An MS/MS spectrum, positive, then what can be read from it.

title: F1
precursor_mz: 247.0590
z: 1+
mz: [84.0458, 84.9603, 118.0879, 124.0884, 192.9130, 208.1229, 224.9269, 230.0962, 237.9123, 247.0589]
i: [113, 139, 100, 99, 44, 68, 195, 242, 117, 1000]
Tentative composition C9H12KN4O2+. Another ion of the same compound would help confirm this. RT 31 s.

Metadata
Organism or sample type: Homo sapiens
Mass spectrometer: Q Exactive
Preparation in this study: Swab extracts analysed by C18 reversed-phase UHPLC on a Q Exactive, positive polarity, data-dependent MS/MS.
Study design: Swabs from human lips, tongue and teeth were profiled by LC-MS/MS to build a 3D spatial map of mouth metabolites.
Material: mouth swab
Method: C18 RP-UHPLC, Q Exactive, positive mode
Dataset: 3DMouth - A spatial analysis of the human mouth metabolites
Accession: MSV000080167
